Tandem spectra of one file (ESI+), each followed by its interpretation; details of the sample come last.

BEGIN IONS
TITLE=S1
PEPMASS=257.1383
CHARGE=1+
55.082 38
69.906 48
83.050 45 C5H7O+ (loss of C8H14O4)
86.096 69
89.060 59 C4H9O2+ (loss of C9H12O3)
105.070 158 C8H9+ (loss of C5H12O5)
105.950 49
133.065 743 C9H9O+ (loss of C4H12O4)
137.060 999 C8H9O2+ (loss of C5H12O3)
140.068 73
163.039 70
165.091 357 C10H13O2+ (loss of C3H8O3)
167.086 62 C13H11+ (loss of H10O5)
175.076 56 C11H11O2+ (loss of C2H10O3)
181.086 51 C10H13O3+ (loss of C3H8O2)
183.102 69 C10H15O3+ (loss of C3H6O2)
191.956 55
223.097 59 C12H15O4+ (loss of CH6O)
257.136 72 precursor
END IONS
Tentatively 2-[4-(3-Hydroxypropyl)-2-methoxyphenoxy]-1,3-propanediol, COc1cc(CCCO)ccc1OC(CO)CO (C13H20O5, [M+H]+). Estimated probability 0.63. Elutes at 135 s.
Possible structures for C13H20O5 [M+H]+ (probability): 2-[4-(3-Hydroxypropyl)-2-methoxyphenoxy]-1,3-propanediol, COc1cc(CCCO)ccc1OC(CO)CO, p=0.63; not listed, p=0.37

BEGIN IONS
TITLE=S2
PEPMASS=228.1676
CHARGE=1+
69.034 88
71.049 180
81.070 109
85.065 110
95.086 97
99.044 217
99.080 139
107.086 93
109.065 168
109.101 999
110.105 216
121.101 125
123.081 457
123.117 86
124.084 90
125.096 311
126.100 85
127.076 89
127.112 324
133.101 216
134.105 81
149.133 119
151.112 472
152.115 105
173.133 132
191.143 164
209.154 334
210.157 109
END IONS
C13H23O3+; most likely C13H22O3 as [M+H]+. No structure assigned. What was isolated is the M+1 isotope of that ion. Estimated probability 0.77. Elutes at 174 s.

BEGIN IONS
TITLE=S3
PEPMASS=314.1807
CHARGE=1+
63.948 97
87.042 106
87.044 714 C4H7O2+
89.060 505 C4H9O2+
103.039 999 C4H7O3+
125.102 110
131.071 188 C6H11O3+ (loss of C6H17NO5)
133.086 453 C6H13O3+ (loss of C6H15NO5)
140.076 116
146.964 106
149.060 532 C9H9O2+ (loss of C3H19NO6)
150.840 110
163.096 138 C7H15O4+ (loss of C5H13NO4)
165.112 101 C7H17O4+ (loss of C5H11NO4)
167.817 104
173.128 120
177.112 251 C8H17O4+ (loss of C4H11NO4)
217.109 113
234.971 122
251.149 171 C11H23O6+ (loss of CH5NO2)
261.161 145
279.172 136
297.155 311 C12H25O8+ (loss of NH3)
304.917 136
END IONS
Best ion formula, uncertain: C12H28NO8+. Estimated probability 0.79. Elutes at 119 s.

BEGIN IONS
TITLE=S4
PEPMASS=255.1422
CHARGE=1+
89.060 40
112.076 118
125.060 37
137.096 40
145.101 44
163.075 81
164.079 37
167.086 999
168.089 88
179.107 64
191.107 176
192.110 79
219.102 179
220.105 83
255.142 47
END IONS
Best ion formula, uncertain: C13H20NO4+. What was isolated is the M+1 isotope of that ion. Elutes at 210 s.

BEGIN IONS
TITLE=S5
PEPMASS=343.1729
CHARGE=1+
59.050 47 C3H7O+
67.054 56 C5H7+
89.060 142 C4H9O2+
91.889 73
95.086 57 C7H11+
121.073 43
123.081 53 C8H11O+
123.842 44
133.086 91 C6H13O3+
138.059 47
153.091 57 C9H13O2+ (loss of C6H15NaO5)
156.882 45
163.075 71 C10H11O2+ (loss of C5H17NaO5)
193.023 52
209.761 46
235.180 46
343.173 999 precursor
END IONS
Best ion formula, uncertain: C15H28NaO7+. Another ion of the same compound would help confirm this. Estimated probability 0.81. Elutes at 184 s.

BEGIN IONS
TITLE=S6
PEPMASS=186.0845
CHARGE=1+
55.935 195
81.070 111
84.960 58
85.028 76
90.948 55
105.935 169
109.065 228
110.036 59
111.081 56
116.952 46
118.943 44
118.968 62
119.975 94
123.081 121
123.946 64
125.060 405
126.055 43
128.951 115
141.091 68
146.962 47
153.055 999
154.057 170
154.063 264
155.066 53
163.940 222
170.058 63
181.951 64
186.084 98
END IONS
C9H13O4+; most likely C9H12O4 as [M+H]+. No structure assigned. What was isolated is the M+1 isotope of that ion. Estimated probability 0.92. Elutes at 128 s.

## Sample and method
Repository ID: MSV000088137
